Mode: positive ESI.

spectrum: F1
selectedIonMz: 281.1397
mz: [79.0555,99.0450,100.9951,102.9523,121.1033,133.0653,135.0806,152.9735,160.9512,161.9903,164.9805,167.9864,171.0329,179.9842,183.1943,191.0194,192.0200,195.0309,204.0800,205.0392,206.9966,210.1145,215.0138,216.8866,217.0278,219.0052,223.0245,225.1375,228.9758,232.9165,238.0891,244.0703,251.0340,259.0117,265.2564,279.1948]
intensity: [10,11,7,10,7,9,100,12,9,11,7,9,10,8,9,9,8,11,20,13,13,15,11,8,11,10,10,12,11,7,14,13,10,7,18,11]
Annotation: Ion formula C15H21O5+; adduct and structure open. A better scan would help confirm this. Much of the strong signal is not assigned to this ion. RT 448 s.

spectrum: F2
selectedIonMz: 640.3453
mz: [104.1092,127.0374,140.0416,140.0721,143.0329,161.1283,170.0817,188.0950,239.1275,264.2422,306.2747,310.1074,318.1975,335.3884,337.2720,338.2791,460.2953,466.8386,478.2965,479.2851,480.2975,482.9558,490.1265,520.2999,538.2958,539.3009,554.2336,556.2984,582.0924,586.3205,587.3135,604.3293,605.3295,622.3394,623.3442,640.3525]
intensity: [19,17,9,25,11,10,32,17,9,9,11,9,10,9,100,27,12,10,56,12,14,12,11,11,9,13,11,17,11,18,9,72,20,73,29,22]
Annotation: Mass differences fit H2O to 622.3394, 2 H2O to 604.3293, C6H10O5 to 478.2965. RT 474 s.

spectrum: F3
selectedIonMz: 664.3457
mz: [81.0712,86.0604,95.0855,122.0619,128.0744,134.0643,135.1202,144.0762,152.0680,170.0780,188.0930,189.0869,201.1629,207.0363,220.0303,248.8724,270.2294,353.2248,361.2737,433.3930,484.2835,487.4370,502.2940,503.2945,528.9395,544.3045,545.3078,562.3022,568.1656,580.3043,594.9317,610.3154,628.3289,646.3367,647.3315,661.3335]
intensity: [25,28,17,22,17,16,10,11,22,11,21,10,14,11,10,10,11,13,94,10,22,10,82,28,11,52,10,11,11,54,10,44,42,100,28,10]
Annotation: Mass differences fit H2O to 646.3367, 2 H2O to 628.3289, 3 H2O to 610.3154, C6H10O5 to 502.2940. Tentative formulas, best first: C36H51NNaO9+, score 0.71. The first would be C36H51NO9 as [M+Na]+. Assuming C36H51NNaO9+: assigned ions: 646.3367 C36H49NNaO8+, 544.3045 C32H43NNaO5+, 502.2940 C30H41NNaO4+, 484.2835 C30H39NNaO3+, 188.0930 C8H14NO4+, 152.0680 C6H11NNaO2+, 95.0855 C7H11+, 86.0604 C4H8NO+, 81.0712 C6H9+. RT 475 s.

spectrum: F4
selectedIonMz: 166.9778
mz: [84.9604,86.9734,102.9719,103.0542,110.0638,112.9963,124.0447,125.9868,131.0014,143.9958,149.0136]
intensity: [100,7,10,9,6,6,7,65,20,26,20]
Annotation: Probably not a sample metabolite as such: iron adduct ion, FeC6H7O2+. RT 524 s.

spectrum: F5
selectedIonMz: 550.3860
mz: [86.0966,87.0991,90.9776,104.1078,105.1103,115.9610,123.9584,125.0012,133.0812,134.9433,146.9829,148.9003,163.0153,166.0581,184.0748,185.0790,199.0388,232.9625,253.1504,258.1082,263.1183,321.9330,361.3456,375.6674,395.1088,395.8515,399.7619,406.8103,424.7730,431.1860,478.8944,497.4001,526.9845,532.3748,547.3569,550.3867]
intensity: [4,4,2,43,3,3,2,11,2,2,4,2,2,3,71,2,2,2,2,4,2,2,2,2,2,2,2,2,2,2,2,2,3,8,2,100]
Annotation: Likely formula C28H56NO7P ([M+H]+, ion C28H57NO7P+). A better scan would help confirm this. RT 560 s.
Peak assignments: m/z 86.0966 C5H12N+; m/z 104.1078 C5H14NO+; m/z 125.0012 C2H6O4P+; m/z 184.0748 C5H15NO4P+; m/z 550.3867 C28H57NO7P+ precursor

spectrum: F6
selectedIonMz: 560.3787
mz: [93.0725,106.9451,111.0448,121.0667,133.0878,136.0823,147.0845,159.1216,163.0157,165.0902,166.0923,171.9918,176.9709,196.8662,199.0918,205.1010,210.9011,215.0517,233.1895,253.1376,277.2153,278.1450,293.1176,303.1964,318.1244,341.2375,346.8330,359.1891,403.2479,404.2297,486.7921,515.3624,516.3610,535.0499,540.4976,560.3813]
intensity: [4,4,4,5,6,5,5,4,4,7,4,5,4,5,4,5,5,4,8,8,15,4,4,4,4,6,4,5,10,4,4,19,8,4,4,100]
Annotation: Mass differences fit CH3NO to 515.3624. RT 561 s.

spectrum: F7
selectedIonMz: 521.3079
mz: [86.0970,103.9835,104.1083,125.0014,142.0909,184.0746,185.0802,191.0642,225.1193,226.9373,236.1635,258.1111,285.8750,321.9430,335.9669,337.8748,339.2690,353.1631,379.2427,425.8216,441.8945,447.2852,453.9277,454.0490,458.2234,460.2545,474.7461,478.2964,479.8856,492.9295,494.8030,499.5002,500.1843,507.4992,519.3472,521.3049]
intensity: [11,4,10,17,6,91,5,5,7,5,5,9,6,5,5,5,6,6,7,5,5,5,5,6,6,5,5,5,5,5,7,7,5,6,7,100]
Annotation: Unknown. RT 568 s.

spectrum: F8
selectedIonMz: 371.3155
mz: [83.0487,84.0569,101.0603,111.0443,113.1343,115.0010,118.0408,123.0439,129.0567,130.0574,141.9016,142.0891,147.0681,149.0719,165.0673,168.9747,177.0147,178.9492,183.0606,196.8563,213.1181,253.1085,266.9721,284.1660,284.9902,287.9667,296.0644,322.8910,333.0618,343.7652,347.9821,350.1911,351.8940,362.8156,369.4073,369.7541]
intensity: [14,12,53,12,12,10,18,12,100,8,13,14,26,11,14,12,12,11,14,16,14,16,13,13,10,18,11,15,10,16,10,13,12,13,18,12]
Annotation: Tentative composition C22H43O4+. Much of the strong signal is not assigned to this ion. RT 574 s.

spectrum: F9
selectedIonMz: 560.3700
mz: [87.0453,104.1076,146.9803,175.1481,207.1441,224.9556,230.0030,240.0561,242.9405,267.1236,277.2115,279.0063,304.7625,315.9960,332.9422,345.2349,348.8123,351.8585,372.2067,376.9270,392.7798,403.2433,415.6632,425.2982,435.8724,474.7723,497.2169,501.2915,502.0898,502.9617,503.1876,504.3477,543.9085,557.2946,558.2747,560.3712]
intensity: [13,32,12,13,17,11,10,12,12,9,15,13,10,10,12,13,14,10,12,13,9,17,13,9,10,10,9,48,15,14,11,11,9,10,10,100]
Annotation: Ion formula C27H56NNaO7P+; adduct and structure open. A better scan would help confirm this. RT 576 s.

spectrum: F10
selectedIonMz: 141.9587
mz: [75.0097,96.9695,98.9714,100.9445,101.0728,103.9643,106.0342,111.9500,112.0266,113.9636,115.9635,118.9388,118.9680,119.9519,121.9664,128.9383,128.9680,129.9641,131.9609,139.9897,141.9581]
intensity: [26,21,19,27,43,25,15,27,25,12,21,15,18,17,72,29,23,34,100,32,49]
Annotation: Likely inorganic or metal-containing ion. RT 577 s.

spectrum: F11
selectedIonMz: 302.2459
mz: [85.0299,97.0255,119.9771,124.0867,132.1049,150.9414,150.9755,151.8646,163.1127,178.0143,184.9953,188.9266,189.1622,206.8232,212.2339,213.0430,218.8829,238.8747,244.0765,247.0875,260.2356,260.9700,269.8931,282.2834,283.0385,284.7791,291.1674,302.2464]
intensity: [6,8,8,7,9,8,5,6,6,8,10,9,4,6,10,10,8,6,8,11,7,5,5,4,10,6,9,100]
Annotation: Ion formula C18H33NNaO+; adduct and structure open. This ion alone may not settle the call. RT 579 s.

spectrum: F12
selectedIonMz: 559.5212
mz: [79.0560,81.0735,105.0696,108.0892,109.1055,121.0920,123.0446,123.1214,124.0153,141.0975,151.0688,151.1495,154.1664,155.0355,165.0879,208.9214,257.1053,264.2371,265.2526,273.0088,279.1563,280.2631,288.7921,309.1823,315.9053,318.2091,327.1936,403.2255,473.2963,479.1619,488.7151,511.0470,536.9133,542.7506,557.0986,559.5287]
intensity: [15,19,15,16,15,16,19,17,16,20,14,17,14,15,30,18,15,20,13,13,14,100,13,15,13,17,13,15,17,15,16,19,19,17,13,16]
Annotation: Tentative composition C36H67N2O2+. A better scan would help confirm this. Much of the strong signal is not assigned to this ion. RT 588 s.

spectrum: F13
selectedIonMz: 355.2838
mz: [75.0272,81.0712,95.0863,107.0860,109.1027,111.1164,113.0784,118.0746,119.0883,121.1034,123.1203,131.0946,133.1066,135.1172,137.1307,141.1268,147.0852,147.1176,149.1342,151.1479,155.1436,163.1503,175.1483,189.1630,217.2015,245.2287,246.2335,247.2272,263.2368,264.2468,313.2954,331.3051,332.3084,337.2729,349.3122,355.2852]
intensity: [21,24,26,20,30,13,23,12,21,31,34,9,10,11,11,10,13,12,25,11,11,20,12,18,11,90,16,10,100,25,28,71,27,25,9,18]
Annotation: Probably MG 18:2, C21H38O4, as [M+H]+. RT 589 s.

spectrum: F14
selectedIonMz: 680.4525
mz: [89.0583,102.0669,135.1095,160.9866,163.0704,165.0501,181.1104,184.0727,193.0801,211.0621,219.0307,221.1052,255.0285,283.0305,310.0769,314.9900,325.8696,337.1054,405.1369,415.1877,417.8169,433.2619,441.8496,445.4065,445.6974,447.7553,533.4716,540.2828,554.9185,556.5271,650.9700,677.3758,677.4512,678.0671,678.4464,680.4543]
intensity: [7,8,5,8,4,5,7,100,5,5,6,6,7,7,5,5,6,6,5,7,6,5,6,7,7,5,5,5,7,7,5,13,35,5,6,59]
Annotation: Ion formula C34H67NO10P+; adduct and structure open. A better scan would help confirm this. RT 601 s.

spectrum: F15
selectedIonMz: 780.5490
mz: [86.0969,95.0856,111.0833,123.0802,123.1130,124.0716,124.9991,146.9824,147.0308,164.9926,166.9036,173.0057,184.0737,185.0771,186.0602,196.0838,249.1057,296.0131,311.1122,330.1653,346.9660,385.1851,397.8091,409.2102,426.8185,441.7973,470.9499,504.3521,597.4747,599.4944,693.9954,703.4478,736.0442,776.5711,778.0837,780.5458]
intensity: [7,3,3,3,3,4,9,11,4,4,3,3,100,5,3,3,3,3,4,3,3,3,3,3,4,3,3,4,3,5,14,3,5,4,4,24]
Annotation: Tentative composition C42H80NNaO8P+. RT 612 s.
Peak assignments: m/z 86.0969 C5H12N+; m/z 146.9824 C2H5NaO4P+

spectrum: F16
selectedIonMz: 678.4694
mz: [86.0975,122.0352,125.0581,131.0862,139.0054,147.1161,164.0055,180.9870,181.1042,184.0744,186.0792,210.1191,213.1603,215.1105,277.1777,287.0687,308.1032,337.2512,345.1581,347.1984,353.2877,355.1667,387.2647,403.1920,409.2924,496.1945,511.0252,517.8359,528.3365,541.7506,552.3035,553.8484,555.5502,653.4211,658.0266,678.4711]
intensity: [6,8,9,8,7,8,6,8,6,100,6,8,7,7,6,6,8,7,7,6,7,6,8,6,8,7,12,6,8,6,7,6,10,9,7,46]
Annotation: Likely formula C35H68NO9P ([M+H]+, ion C35H69NO9P+). Class: Glycerophospholipids. A better scan would help confirm this. RT 631 s.
Peak assignments: m/z 86.0975 C5H12N+; m/z 131.0862 C10H11+; m/z 184.0744 C5H15NO4P+; m/z 287.0687 C12H16O6P+; m/z 337.2512 C17H38O4P+; m/z 347.1984 C17H32O5P+; m/z 353.2877 C25H37O+; m/z 355.1667 C18H28O5P+; m/z 678.4711 C35H69NO9P+ precursor

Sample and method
Sample origin: Mus musculus
Mass spectrometer: maXis 4G
Study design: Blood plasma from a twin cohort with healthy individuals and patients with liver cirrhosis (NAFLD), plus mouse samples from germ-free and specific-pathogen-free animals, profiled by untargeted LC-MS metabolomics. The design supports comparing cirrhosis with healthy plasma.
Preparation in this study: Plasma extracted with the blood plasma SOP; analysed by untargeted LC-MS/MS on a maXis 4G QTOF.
Sample metadata: group: germ-free mouse
Data set: Nobel twin study blood plasma
Accession: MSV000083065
